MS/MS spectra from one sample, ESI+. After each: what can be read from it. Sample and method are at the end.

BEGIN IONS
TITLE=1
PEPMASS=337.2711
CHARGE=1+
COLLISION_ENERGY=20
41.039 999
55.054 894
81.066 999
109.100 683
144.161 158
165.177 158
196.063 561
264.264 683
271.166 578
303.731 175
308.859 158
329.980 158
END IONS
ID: Small ions: 109.100 C8H13+, 55.054 C4H7+, 41.039 C3H5+. Formula: undetermined. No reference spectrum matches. The spectrum may be mixed. Retention time: 786 s.

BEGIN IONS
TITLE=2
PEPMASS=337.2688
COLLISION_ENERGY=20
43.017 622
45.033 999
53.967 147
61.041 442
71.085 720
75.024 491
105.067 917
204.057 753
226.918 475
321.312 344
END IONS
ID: Small ions: 71.085 C5H11+, 45.033 C2H5O+. Formula: undetermined. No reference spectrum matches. Retention time: 786 s.

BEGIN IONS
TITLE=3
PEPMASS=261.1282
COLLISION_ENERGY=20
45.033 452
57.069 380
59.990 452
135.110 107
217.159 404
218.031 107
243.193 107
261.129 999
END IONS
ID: Small ions: 57.069 C4H9+, 45.033 C2H5O+. Formula: undetermined. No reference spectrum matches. Retention time: 786 s.

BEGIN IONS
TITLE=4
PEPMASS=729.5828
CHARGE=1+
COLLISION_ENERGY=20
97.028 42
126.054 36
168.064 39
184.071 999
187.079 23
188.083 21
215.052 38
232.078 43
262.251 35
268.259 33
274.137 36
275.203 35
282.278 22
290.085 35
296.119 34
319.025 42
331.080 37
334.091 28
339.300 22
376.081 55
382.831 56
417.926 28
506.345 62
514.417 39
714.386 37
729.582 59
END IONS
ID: Best ion formula, uncertain: C41H82N2O6P+. The spectrum may be mixed. Retention time: 787 s.

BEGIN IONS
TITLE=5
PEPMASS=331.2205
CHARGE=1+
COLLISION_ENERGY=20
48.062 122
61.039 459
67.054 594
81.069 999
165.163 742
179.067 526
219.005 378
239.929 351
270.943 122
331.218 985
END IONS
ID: Small ions: 165.163 C12H21+, 81.069 C6H9+, 67.054 C5H7+. Formula candidates: C19H32NaO3+ (57% of fragment height). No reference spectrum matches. Retention time: 785 s.

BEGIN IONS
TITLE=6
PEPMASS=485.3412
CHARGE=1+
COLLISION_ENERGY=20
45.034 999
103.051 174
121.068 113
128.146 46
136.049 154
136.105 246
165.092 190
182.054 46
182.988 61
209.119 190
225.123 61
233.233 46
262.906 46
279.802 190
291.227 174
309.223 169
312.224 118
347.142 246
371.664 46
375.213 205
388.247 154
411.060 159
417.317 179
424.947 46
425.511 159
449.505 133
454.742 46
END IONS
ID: Best ion formula, uncertain: C27H49O7+. This scan alone may not settle the call. Some main peaks are unassigned, so the spectrum may be mixed. Retention time: 786 s.

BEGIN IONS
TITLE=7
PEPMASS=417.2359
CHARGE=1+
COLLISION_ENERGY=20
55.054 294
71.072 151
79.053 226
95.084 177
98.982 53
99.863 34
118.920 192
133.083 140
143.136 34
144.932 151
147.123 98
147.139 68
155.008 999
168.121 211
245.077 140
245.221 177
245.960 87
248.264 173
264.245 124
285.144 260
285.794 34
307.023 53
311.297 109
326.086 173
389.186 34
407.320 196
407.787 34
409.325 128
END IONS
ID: Small ions: 147.123 C5H15N4O+, 55.054 C4H7+. Formula: undetermined. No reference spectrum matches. Retention time: 785 s.

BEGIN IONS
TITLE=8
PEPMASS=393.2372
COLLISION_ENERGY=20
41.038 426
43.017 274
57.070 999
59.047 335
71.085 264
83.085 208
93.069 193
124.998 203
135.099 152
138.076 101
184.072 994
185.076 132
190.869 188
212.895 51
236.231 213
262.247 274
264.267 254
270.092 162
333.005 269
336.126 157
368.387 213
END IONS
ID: Small ions: 138.076 C5H8N5+, 93.069 C7H9+, 83.085 C6H11+, 71.085 C5H11+, 43.017 C2H3O+. Formula: undetermined. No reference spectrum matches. The spectrum may be mixed. Retention time: 787 s.

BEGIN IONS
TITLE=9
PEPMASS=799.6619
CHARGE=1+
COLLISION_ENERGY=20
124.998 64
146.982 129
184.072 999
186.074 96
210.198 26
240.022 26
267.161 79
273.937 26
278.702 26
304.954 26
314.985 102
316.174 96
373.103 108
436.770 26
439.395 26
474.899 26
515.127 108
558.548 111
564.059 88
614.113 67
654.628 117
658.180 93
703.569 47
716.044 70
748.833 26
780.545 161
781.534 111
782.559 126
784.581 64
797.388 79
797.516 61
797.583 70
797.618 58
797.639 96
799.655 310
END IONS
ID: Probably SM 41:2;O2, C46H91N2O6P, as [M+H]+. (p = 0.89). Retention time: 787 s.
Assigned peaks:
124.998 C2H6O4P+
146.982 C4H4O4P+
184.072 C5H15NO4P+
703.569 C39H80N2O6P+ loss of C7H12
799.655 C46H92N2O6P+ (precursor)

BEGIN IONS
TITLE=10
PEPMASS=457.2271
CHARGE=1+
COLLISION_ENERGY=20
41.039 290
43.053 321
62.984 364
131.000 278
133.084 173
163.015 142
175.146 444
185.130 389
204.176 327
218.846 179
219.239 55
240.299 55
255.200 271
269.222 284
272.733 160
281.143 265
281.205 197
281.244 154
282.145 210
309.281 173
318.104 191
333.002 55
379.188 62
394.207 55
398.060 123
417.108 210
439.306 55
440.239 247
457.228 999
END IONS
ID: Small ions: 43.053 C3H7+, 41.039 C3H5+. Formula: undetermined. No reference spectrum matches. The spectrum may be mixed. Retention time: 787 s.

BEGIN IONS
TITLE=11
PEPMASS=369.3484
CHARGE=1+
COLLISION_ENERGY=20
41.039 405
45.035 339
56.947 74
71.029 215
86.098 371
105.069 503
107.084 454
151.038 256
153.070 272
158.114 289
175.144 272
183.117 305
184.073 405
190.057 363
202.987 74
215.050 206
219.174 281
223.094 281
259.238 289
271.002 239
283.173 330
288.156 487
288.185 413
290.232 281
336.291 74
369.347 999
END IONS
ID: Small ions: 105.069 C8H9+, 41.039 C3H5+. Formula: undetermined. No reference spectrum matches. Retention time: 785 s.

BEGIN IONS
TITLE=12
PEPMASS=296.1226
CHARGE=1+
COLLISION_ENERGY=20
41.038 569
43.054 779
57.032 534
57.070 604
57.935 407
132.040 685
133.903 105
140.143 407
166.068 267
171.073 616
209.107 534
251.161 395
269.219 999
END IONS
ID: Small ions: 57.070 C4H9+, 43.054 C3H7+, 41.038 C3H5+. Formula: undetermined. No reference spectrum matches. Retention time: 786 s.

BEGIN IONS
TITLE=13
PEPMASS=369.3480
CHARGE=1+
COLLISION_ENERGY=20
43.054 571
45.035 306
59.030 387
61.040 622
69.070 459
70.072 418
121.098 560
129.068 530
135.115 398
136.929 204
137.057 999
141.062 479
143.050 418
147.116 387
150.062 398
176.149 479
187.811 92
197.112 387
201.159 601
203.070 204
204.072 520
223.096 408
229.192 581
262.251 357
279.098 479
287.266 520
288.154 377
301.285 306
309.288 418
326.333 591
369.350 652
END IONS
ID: Small ions: 147.116 C11H15+, 135.115 C10H15+, 43.054 C3H7+. Formula: undetermined. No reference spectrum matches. Retention time: 784 s.

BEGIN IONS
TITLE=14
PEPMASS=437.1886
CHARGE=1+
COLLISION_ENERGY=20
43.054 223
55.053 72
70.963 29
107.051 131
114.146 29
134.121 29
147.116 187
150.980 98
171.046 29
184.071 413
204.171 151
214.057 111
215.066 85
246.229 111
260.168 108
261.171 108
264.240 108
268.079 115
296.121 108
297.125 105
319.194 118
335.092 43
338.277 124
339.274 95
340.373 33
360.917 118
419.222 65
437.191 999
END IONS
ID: Small ions: 147.116 C11H15+, 43.054 C3H7+. Formula: undetermined. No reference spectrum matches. Retention time: 786 s.

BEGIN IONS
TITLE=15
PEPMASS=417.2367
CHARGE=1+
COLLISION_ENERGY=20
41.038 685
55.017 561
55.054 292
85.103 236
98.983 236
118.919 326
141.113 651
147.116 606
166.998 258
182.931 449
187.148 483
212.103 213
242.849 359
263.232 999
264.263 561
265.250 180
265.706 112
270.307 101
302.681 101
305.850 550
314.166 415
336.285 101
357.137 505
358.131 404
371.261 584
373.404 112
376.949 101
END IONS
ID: Small ions: 147.116 C11H15+, 141.113 C6H13N4+, 55.054 C4H7+, 41.038 C3H5+. Formula: undetermined. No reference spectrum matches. Retention time: 785 s.

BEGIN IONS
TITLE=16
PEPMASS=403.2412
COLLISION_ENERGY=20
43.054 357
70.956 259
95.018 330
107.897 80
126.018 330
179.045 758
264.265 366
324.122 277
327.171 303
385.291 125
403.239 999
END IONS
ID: Small ions: 126.018 C5H4NO3+, 43.054 C3H7+. Formula: undetermined. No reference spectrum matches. Retention time: 786 s.

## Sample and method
Source: Homo sapiens
Instrument: Bruker TIMS tof MS
Material: urine
Extract: FASP residue (concentrate)
Run details: chromatography: Reversed phase; Bruker Intensity Solo 1.8 C18-2 (2.1 × 100 mm 1.8 μm 90 Å)
Data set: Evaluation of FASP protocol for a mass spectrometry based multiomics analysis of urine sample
